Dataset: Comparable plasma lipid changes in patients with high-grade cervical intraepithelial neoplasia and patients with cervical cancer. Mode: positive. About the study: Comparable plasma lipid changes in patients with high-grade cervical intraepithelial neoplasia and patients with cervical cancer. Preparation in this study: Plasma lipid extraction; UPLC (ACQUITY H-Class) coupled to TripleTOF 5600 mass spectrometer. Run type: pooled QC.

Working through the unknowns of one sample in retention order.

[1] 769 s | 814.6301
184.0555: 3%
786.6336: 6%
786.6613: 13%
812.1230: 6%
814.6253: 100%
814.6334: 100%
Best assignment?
Ion formula probably C46H89NO8P+. This scan alone may not settle the call.

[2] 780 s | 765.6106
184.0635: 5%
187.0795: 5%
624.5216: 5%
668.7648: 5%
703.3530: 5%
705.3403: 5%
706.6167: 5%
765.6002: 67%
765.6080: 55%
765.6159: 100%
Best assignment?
A weak lead: PC 33:0, C41H82NO8P, [M+NH4]+.

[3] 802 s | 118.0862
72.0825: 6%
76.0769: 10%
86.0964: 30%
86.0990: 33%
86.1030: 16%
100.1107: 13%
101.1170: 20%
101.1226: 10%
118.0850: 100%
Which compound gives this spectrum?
Ion formula probably C5H12NO2+.

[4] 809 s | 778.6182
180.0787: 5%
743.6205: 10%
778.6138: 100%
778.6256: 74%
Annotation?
Likely the lipid HexCer 38:1;O2 (C44H85NO8, [M+Na]+). Another ion of the same compound would help confirm this.

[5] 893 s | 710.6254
439.3786: 5% <C27H51O4+>
465.3882: 5%
549.4697: 5%
710.6260: 100% <C43H84NO6+ precursor>
710.6336: 67% <C43H84NO6+ precursor>
What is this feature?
Ion formula probably C43H84NO6+. Class: Glycerolipids.

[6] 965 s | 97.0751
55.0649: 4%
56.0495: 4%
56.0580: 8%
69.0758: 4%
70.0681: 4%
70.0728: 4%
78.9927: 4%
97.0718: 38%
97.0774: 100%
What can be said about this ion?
Ion formula probably C5H9N2+. This scan alone may not settle the call.

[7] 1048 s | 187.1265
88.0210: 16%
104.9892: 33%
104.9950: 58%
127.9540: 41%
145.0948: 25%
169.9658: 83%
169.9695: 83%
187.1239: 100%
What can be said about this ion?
Ion formula probably C9H19N2S+. This spectrum alone may not be enough to confirm it.
